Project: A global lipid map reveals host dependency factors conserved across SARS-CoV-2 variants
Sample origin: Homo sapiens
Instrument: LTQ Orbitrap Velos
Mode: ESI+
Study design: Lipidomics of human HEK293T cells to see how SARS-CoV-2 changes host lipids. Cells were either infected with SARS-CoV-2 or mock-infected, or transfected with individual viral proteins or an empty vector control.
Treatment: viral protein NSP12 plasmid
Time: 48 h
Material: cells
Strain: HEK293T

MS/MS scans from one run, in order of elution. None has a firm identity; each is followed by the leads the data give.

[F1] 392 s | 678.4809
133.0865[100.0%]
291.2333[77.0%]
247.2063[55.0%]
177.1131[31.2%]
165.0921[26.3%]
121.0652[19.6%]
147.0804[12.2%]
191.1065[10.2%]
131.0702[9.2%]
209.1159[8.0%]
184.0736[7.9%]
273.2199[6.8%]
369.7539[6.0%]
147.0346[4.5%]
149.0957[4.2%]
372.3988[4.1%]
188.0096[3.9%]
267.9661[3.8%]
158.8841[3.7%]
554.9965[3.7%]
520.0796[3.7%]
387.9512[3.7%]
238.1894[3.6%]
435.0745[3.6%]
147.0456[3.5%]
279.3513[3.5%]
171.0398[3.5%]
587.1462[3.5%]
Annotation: [M+NH4]+ of C35H64O11; a weak lead is CCCCCCCCCc1ccc(OCCOCCOCCOCCOCCOCCOCCOCCOCCOCCO)cc1 or something close to it. Likely class: Phenol ethers. (p = 0.52).
Possible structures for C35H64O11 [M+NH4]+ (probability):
  CCCCCCCCCc1ccc(OCCOCCOCCOCCOCCOCCOCCOCCOCCOCCO)cc1 34%
  CC(C)CC(C)CC(C)c1ccc(OCCOCCOCCOCCOCCOCCOCCOCCOCCOCCO)cc1 6%
  CCC(C)CCC(CC)c1ccc(OCCOCCOCCOCCOCCOCCOCCOCCOCCOCCO)cc1 6%
  CCCCCCC(C)(C)c1ccc(OCCOCCOCCOCCOCCOCCOCCOCCOCCOCCO)cc1 4%
  CC(C)CCCCCCc1ccc(OCCOCCOCCOCCOCCOCCOCCOCCOCCOCCO)cc1 3%
  none of these 47%
Assigned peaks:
  121.0652 = C8H9O+
  131.0702 = C6H11O3+
  133.0865 = C6H13O3+
  147.0804 = C10H11O+
  149.0957 = C10H13O+
  165.0921 = C10H13O2+
  177.1131 = C8H17O4+
  191.1065 = C12H15O2+
  247.2063 = C17H27O+
  291.2333 = C19H31O2+

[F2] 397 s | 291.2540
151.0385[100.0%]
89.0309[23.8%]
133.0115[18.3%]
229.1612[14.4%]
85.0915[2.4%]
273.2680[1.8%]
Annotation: The ion is C16H35O4+. A better scan would help confirm this.

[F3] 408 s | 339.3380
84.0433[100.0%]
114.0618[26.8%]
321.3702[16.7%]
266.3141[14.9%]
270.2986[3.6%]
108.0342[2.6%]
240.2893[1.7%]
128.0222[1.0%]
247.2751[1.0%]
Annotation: The ion is C21H43N2O+. A better scan would help confirm this.

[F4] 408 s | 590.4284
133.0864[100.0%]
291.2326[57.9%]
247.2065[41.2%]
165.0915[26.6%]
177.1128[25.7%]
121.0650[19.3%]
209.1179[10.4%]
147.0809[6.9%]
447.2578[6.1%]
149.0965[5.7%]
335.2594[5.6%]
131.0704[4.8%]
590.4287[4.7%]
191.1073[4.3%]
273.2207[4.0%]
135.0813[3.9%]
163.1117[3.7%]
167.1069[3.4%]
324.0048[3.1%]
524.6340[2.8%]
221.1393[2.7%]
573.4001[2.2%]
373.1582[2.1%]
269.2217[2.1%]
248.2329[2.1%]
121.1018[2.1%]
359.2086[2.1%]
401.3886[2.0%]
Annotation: [M+NH4]+ of C31H56O9; a weak lead is CCCCCCCCCc1ccc(OCCOCCOCCOCCOCCOCCOCCOCCO)cc1 or something close to it. (p = 0.52).
Possible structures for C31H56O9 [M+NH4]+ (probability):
  CCCCCCCCCc1ccc(OCCOCCOCCOCCOCCOCCOCCOCCO)cc1 32%
  CCCCCCC(C)(C)c1ccc(OCCOCCOCCOCCOCCOCCOCCOCCO)cc1 6%
  CCC(C)CCC(CC)c1ccc(OCCOCCOCCOCCOCCOCCOCCOCCO)cc1 4%
  CCCCC(CCCC)c1ccc(OCCOCCOCCOCCOCCOCCOCCOCCO)cc1 4%
  CCCCCC(C)(CC)c1ccc(OCCOCCOCCOCCOCCOCCOCCOCCO)cc1 3%
  none of these 51%
Assigned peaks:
  121.0650 = C8H9O+
  131.0704 = C6H11O3+
  147.0809 = C10H11O+
  149.0965 = C10H13O+
  165.0915 = C10H13O2+
  191.1073 = C12H15O2+
  209.1179 = C12H17O3+
  247.2065 = C17H27O+
  291.2326 = C19H31O2+
  590.4287 = precursor

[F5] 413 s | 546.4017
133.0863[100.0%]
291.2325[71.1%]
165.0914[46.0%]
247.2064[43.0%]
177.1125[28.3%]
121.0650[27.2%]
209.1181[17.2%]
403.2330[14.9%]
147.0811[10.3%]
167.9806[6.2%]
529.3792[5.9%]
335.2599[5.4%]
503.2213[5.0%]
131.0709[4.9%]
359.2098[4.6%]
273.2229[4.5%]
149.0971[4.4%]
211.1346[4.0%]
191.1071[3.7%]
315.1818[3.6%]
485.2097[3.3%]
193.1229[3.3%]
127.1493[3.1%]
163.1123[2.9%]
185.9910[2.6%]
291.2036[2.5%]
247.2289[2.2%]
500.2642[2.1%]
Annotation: [M+NH4]+ of C29H52O8; a weak lead is CCCCCCCCCc1ccc(OCCOCCOCCOCCOCCOCCOCCO)cc1 or something close to it. (p = 0.51).
Possible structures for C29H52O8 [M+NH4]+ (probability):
  CCCCCCCCCc1ccc(OCCOCCOCCOCCOCCOCCOCCO)cc1 21%
  CCCCCCC(C)(C)c1ccc(OCCOCCOCCOCCOCCOCCOCCO)cc1 17%
  none of these 62%
Assigned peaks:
  121.0650 = C8H9O+
  131.0709 = C6H11O3+
  147.0811 = C10H11O+
  149.0971 = C10H13O+
  165.0914 = C10H13O2+
  209.1181 = C12H17O3+
  247.2064 = C17H27O+
  273.2229 = C19H29O+
  291.2325 = C19H31O2+
  403.2330 = C20H35O8+

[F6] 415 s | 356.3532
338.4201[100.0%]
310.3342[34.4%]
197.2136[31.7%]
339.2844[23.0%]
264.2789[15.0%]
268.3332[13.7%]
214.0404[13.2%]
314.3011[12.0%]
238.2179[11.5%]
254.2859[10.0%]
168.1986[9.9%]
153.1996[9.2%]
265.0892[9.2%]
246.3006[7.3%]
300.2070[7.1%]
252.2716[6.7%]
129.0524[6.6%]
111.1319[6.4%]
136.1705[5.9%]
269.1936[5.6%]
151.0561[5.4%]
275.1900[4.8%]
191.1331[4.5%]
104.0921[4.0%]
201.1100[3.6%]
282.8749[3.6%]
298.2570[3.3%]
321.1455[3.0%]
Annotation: Tentative composition C22H46NO2+. Some main peaks are unassigned, so the spectrum may be mixed.

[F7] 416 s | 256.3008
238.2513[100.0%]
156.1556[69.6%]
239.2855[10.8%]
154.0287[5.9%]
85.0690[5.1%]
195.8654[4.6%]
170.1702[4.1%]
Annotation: Tentative composition C17H38N+. A better scan would help confirm this. Some main peaks are unassigned, so the spectrum may be mixed.

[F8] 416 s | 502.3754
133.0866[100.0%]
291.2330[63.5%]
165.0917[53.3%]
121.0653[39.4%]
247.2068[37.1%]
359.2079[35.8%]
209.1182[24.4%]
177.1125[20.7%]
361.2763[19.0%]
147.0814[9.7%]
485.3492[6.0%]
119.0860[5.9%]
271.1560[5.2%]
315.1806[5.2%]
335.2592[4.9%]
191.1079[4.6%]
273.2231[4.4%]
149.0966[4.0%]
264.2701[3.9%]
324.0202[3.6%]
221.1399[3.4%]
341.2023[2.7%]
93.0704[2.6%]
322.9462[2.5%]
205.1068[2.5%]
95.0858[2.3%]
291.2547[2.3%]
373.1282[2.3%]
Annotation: [M+NH4]+ of C27H48O7; a weak lead is CCCCCCCCCc1ccc(OCCOCCOCCOCCOCCOCCO)cc1 or something close to it. Likely class: Benzene and substituted derivatives. (p = 0.51).
Possible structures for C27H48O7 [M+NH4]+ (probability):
  CCCCCCCCCc1ccc(OCCOCCOCCOCCOCCOCCO)cc1 37%
  CCCCCCC(C)(C)c1ccc(OCCOCCOCCOCCOCCOCCO)cc1 29%
  CCC(C)CCC(CC)c1ccc(OCCOCCOCCOCCOCCOCCO)cc1 4%
  none of these 30%
Assigned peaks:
  119.0860 = C9H11+
  121.0653 = C8H9O+
  147.0814 = C10H11O+
  149.0966 = C10H13O+
  165.0917 = C10H13O2+
  191.1079 = C12H15O2+
  209.1182 = C12H17O3+
  247.2068 = C17H27O+
  271.1560 = C14H23O5+
  273.2231 = C19H29O+
  315.1806 = C16H27O6+
  359.2079 = C18H31O7+
  485.3492 = C27H49O7+

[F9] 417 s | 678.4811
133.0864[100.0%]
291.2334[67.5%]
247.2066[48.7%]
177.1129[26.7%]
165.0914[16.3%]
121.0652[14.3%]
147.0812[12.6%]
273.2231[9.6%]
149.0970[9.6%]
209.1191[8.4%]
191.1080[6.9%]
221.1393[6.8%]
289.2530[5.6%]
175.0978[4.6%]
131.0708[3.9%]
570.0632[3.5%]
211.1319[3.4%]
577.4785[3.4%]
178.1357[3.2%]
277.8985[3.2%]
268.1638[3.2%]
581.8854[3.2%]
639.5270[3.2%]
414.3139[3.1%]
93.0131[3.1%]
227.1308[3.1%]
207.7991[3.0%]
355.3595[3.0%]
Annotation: [M+NH4]+ of C35H64O11; a weak lead is CCCCCCCCCc1ccc(OCCOCCOCCOCCOCCOCCOCCOCCOCCOCCO)cc1 or something close to it. Likely class: Phenol ethers. (p = 0.52).
Possible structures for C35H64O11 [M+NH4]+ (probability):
  CCCCCCCCCc1ccc(OCCOCCOCCOCCOCCOCCOCCOCCOCCOCCO)cc1 34%
  CC(C)CC(C)CC(C)c1ccc(OCCOCCOCCOCCOCCOCCOCCOCCOCCOCCO)cc1 6%
  CCC(C)CCC(CC)c1ccc(OCCOCCOCCOCCOCCOCCOCCOCCOCCOCCO)cc1 6%
  CCCCCCC(C)(C)c1ccc(OCCOCCOCCOCCOCCOCCOCCOCCOCCOCCO)cc1 4%
  CC(C)CCCCCCc1ccc(OCCOCCOCCOCCOCCOCCOCCOCCOCCOCCO)cc1 3%
  none of these 47%
Assigned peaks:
  121.0652 = C8H9O+
  133.0864 = C6H13O3+
  147.0812 = C10H11O+
  149.0970 = C10H13O+
  165.0914 = C10H13O2+
  175.0978 = C8H15O4+
  177.1129 = C8H17O4+
  191.1080 = C12H15O2+
  221.1393 = C10H21O5+
  247.2066 = C17H27O+
  273.2231 = C19H29O+
  289.2530 = C20H33O+
  291.2334 = C19H31O2+

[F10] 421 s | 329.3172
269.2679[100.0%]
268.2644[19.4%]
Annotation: The ion is C19H41N2O2+. A better scan would help confirm this. Some main peaks are unassigned, so the spectrum may be mixed.

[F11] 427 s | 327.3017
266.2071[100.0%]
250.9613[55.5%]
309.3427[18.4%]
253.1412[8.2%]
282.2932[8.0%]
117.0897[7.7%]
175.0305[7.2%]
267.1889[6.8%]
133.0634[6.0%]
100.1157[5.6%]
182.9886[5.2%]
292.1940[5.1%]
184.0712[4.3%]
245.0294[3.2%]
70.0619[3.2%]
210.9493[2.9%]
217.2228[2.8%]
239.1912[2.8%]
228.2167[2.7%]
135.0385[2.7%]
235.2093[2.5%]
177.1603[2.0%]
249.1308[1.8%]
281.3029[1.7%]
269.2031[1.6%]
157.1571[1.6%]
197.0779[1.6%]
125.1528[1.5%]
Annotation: Tentative composition C19H39N2O2+. Some main peaks are unassigned, so the spectrum may be mixed.

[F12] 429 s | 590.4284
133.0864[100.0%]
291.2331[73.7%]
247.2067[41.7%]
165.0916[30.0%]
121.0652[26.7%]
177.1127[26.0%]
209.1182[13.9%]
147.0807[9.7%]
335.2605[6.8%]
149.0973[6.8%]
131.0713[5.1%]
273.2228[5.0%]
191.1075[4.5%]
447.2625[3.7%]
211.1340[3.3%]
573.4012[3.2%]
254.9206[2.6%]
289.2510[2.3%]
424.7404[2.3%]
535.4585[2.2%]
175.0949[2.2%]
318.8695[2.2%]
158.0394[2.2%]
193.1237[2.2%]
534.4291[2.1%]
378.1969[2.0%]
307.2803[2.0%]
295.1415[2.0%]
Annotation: [M+NH4]+ of C31H56O9; a weak lead is CCCCCCCCCc1ccc(OCCOCCOCCOCCOCCOCCOCCOCCO)cc1 or something close to it. (p = 0.52).
Possible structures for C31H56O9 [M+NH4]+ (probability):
  CCCCCCCCCc1ccc(OCCOCCOCCOCCOCCOCCOCCOCCO)cc1 29%
  CCC(C)CCC(CC)c1ccc(OCCOCCOCCOCCOCCOCCOCCOCCO)cc1 4%
  CCCCCCC(C)(C)c1ccc(OCCOCCOCCOCCOCCOCCOCCOCCO)cc1 4%
  CCCCC(CCCC)c1ccc(OCCOCCOCCOCCOCCOCCOCCOCCO)cc1 3%
  none of these 60%
Assigned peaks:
  121.0652 = C8H9O+
  131.0713 = C6H11O3+
  147.0807 = C10H11O+
  149.0973 = C10H13O+
  165.0916 = C10H13O2+
  191.1075 = C12H15O2+
  209.1182 = C12H17O3+
  247.2067 = C17H27O+
  273.2228 = C19H29O+
  291.2331 = C19H31O2+

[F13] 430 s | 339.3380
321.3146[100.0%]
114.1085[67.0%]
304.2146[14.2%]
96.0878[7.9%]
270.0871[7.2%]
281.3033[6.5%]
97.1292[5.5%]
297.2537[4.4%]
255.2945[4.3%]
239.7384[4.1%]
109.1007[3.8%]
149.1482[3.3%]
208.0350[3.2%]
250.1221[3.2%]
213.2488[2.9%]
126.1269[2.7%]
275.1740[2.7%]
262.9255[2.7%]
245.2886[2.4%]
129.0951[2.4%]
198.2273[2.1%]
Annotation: Tentative composition C21H43N2O+. A better scan would help confirm this. Some main peaks are unassigned, so the spectrum may be mixed.

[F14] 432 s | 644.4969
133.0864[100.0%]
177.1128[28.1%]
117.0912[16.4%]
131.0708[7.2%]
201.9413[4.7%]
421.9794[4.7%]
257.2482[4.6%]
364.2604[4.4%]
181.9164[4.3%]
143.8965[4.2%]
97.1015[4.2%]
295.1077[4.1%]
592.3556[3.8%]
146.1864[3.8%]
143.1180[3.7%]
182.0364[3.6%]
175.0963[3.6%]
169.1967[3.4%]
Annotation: [M+NH4]+ of C32H66O11; a weak lead is CCCCCCCCCCCCOCCOCCOCCOCCOCCOCCOCCOCCOCCOCCO or something close to it. Likely class: Organooxygen compounds. (p = 0.67).
Possible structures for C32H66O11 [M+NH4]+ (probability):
  CCCCCCCCCCCCOCCOCCOCCOCCOCCOCCOCCOCCOCCOCCO 67%
  none of these 33%
Assigned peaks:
  97.1015 = C7H13+
  117.0912 = C6H13O2+
  131.0708 = C6H11O3+
  133.0864 = C6H13O3+
  177.1128 = C8H17O4+
  257.2482 = C16H33O2+

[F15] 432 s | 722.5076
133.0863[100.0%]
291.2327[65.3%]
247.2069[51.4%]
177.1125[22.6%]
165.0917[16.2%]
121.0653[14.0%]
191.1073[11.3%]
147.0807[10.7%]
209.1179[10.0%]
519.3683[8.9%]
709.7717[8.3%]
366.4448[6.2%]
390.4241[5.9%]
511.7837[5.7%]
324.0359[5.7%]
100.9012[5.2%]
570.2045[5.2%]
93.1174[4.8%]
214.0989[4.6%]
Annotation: [M+NH4]+ of C37H68O12; a weak lead is CCCCCCCCCc1ccc(OCCOCCOCCOCCOCCOCCOCCOCCOCCOCCOCCO)cc1 or something close to it. Likely class: Phenol ethers. (p = 0.52).
Possible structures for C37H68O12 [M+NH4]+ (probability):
  CCCCCCCCCc1ccc(OCCOCCOCCOCCOCCOCCOCCOCCOCCOCCOCCO)cc1 39%
  CCCCCCC(C)(C)c1ccc(OCCOCCOCCOCCOCCOCCOCCOCCOCCOCCOCCO)cc1 5%
  CCC(C)CCC(CC)c1ccc(OCCOCCOCCOCCOCCOCCOCCOCCOCCOCCOCCO)cc1 5%
  CCCCCC(C)(CC)c1ccc(OCCOCCOCCOCCOCCOCCOCCOCCOCCOCCOCCO)cc1 4%
  none of these 47%
Assigned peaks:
  121.0653 = C8H9O+
  133.0863 = C6H13O3+
  147.0807 = C10H11O+
  165.0917 = C10H13O2+
  177.1125 = C8H17O4+
  191.1073 = C12H15O2+
  209.1179 = C12H17O3+
  247.2069 = C17H27O+
  291.2327 = C19H31O2+

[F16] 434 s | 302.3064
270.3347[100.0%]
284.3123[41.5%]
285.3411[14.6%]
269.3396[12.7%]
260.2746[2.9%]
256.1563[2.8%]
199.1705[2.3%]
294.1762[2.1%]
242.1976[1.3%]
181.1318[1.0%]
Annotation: The ion is C18H40NO2+. Some main peaks are unassigned, so the spectrum may be mixed.

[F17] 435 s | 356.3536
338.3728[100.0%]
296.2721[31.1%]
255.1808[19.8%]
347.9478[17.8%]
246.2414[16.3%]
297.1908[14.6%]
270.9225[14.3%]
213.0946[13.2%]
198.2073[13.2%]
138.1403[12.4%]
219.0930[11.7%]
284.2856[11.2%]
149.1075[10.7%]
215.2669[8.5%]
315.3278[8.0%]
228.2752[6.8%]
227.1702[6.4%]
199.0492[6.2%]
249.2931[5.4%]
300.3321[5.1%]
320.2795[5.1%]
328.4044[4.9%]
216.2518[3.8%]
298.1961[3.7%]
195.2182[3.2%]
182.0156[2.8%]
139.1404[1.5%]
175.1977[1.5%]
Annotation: Tentative composition C22H46NO2+. Some main peaks are unassigned, so the spectrum may be mixed.

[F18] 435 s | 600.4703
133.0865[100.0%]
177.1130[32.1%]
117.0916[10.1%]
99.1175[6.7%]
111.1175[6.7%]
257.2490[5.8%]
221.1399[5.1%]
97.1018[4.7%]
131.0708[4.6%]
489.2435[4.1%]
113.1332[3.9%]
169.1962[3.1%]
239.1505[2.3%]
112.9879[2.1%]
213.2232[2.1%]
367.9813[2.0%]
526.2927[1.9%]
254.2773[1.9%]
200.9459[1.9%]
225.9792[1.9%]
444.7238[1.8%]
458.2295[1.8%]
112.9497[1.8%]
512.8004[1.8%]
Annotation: [M+NH4]+ of C30H62O10; probably Polidocanol, CCCCCCCCCCCCOCCOCCOCCOCCOCCOCCOCCOCCOCCO or a near isomer. Likely class: Organooxygen compounds. (p = 0.75).
Possible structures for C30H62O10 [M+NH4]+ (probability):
  Polidocanol, CCCCCCCCCCCCOCCOCCOCCOCCOCCOCCOCCOCCOCCO 75%
  none of these 25%
Assigned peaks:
  97.1018 = C7H13+
  99.1175 = C7H15+
  111.1175 = C8H15+
  117.0916 = C6H13O2+
  131.0708 = C6H11O3+
  133.0865 = C6H13O3+
  177.1130 = C8H17O4+
  221.1399 = C10H21O5+
  257.2490 = C16H33O2+

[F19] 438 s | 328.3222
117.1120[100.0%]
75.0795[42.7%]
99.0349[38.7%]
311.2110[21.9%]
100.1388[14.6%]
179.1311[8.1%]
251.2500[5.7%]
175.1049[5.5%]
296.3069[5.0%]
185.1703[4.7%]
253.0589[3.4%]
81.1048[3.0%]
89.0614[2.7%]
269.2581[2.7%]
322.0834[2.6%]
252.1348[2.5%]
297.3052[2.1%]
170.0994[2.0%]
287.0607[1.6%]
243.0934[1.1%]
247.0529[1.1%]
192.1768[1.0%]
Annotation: The ion is C20H42NO2+. Some main peaks are unassigned, so the spectrum may be mixed.
